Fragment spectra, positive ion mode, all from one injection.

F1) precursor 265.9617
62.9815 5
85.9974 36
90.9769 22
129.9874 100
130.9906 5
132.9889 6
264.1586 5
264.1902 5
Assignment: Likely inorganic or metal-containing ion. Confidence 0.80. tR 12.1 min.

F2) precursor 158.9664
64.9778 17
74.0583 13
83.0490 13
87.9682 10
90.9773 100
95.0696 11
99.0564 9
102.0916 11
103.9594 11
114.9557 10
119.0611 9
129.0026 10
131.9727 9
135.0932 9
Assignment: Not annotated. tR 12.1 min.

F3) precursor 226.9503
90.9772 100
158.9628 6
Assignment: Reads as salt cluster ion (C3HO4F3Na3+). A better scan would help confirm this. Confidence 0.95. tR 12.1 min.

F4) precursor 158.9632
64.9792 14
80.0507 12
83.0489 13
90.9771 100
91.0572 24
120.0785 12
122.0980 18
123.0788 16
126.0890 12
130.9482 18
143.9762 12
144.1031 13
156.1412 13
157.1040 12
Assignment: Unknown. tR 12.2 min.

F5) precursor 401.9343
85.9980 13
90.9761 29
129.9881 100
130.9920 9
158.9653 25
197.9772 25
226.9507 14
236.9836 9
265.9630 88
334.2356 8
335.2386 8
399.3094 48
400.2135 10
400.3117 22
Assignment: Likely inorganic or metal-containing ion. Confidence 0.80. tR 12.2 min.

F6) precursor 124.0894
62.9285 12
64.9274 10
66.0336 29 C4H4N+ (loss of C2H6N2)
67.0291 7 C3H3N2+ (loss of C3H7N)
67.0429 9
80.0495 28 C5H6N+ (loss of CH4N2)
81.0579 7
83.0607 100 C4H7N2+ (loss of C2H3N)
84.0432 19
106.0645 20
107.0652 8
108.0692 10 C6H8N2+•
122.0821 11
124.0873 36
Assignment: Ion formula probably C6H10N3+. Confidence 0.76. tR 12.2 min.

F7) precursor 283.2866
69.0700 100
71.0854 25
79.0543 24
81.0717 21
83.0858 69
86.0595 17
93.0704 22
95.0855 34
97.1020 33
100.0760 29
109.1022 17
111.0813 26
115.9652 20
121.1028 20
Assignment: Low-mass fragments fit 83.0858 C6H11+, 79.0543 C6H7+, 71.0854 C5H11+, 69.0700 C5H9+. Ranked ion formulas (unconfirmed): C16H35N4+, score 0.08. tR 12.2 min.

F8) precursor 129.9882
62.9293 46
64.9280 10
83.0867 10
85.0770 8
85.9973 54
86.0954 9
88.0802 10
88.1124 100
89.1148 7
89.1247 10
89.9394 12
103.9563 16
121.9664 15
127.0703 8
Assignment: No confident match or formula. tR 12.2 min.

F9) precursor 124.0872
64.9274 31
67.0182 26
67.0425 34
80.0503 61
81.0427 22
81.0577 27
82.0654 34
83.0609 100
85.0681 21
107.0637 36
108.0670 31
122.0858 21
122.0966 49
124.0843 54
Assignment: Low-mass fragments fit 83.0609 C4H7N2+, 82.0654 C5H8N+, 80.0503 C5H6N+. tR 12.3 min.

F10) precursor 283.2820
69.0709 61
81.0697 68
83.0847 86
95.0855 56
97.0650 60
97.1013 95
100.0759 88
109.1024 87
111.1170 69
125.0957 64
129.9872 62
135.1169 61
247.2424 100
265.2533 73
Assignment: Ion formula probably C18H36NO+. What was isolated is the M+1 isotope of that ion. Confidence 0.65. tR 12.3 min.

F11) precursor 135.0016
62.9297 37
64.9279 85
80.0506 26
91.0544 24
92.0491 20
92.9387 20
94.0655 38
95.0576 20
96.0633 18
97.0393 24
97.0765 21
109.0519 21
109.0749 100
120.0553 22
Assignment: No confident match or formula. tR 12.4 min.

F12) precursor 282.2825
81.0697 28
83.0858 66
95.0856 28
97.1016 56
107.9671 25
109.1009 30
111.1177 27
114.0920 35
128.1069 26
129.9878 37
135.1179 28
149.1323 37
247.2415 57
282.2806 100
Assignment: Low-mass fragments fit 81.0697 C6H9+. tR 12.4 min.

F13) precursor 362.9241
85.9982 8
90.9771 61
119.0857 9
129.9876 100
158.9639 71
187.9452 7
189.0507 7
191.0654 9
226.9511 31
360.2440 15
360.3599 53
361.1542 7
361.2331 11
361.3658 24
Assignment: Likely inorganic or metal-containing ion. Confidence 0.80. tR 12.4 min.

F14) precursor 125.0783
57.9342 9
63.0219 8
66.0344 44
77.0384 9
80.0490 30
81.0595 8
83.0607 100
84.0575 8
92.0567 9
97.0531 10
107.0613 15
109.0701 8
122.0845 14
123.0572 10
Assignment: No annotation. tR 12.4 min.

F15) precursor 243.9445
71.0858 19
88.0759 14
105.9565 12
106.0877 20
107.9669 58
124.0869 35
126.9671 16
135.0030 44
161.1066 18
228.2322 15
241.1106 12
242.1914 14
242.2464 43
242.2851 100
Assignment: Unassigned. tR 12.5 min.

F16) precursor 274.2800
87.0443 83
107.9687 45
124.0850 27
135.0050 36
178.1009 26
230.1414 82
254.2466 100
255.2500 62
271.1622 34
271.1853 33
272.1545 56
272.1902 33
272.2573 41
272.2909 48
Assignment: Unassigned. tR 12.5 min.

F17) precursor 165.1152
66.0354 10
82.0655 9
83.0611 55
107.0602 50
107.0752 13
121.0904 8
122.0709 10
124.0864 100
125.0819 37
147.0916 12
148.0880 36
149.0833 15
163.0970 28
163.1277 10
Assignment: The ion at 83.0611 would be the monomer if this is a proton-bound dimer. Precursor loses NH3 to 148.0880. Low-mass fragments fit 125.0819 C5H9N4+, 107.0602 C6H7N2+, 83.0611 C4H7N2+, 82.0655 C5H8N+. tR 12.6 min.

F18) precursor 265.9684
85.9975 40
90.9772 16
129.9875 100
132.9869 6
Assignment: Likely inorganic or metal-containing ion. Confidence 0.80. tR 12.6 min.

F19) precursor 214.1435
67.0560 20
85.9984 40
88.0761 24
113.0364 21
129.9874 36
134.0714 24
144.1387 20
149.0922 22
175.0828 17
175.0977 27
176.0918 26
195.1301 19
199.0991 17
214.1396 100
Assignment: Low-mass fragments fit 88.0761 C4H10NO+. tR 12.6 min.

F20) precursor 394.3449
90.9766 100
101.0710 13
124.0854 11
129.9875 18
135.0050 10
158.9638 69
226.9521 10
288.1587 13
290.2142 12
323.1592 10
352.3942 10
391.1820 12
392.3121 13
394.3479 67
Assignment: Low-mass fragments fit 101.0710 C4H9N2O+. tR 12.6 min.

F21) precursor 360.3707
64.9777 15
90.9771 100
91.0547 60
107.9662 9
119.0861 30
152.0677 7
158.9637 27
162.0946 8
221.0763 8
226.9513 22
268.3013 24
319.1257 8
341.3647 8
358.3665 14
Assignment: Low-mass fragments fit 119.0861 C9H11+, 91.0547 C7H7+. Often a marker: 91.0547 (benzyl or tropylium); isomers are possible. tR 12.6 min.

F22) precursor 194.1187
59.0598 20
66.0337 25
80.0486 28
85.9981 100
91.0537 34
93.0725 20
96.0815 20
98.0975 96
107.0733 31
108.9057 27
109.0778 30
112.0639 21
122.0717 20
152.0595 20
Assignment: Ion formula probably C11H16NO2+. Some main peaks are unassigned, so the spectrum may be mixed. tR 12.7 min.

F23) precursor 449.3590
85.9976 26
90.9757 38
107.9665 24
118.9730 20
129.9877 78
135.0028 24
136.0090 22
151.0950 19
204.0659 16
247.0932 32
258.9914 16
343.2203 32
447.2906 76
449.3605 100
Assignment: Ion formula probably C26H50NaO4+. A better scan would help confirm this. Some main peaks are unassigned, so the spectrum may be mixed. tR 12.7 min.

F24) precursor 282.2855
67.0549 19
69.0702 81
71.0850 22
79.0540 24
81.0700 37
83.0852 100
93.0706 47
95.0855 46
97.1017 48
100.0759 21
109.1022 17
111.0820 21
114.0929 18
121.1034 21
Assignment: Low-mass fragments fit 81.0700 C6H9+, 79.0540 C6H7+, 71.0850 C5H11+, 69.0702 C5H9+, 67.0549 C5H7+. tR 12.8 min.

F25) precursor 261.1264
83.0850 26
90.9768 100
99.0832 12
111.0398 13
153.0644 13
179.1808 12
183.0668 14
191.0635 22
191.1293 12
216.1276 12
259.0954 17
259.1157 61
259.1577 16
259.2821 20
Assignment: Low-mass fragments fit 83.0850 C6H11+. tR 12.8 min.

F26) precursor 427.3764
69.0704 14 C5H9+
71.0860 18 C5H11+
81.0698 14 C6H9+
90.9776 18
93.0718 12
97.1017 16 C7H13+
111.1164 16 C8H15+
121.1021 23 C9H13+
139.1122 99 C9H15O+
140.1165 16
149.0959 10 C10H13O+
185.1163 100
186.1206 22
203.1274 33 C10H19O4+
Assignment: Ion formula probably C26H51O4+. A better scan would help confirm this. Confidence 0.51. tR 12.8 min.

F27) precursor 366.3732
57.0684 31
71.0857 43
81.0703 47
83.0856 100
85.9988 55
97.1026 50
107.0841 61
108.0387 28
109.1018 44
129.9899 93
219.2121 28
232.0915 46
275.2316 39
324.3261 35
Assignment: Ion formula probably C24H48NO+. Some main peaks are unassigned, so the spectrum may be mixed. tR 12.9 min.

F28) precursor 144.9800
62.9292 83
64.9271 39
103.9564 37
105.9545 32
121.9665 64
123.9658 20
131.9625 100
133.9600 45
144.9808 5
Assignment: Likely inorganic or metal-containing ion. Confidence 0.80. tR 13.0 min.

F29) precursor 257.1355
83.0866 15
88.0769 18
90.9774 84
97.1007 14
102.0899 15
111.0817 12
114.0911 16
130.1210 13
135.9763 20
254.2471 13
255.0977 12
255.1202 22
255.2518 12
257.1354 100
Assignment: Low-mass fragments fit 97.1007 C7H13+, 88.0769 C4H10NO+, 83.0866 C6H11+. tR 13.0 min.

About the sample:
Source: Penicillium camemberti
Instrument: impact
This injection: medium: cheese curd agar; treatment: monoculture (no partner); strain: SAM3
Study: Fungi IKproject pooledbiologicalreplicates MS2
Tags: fungi
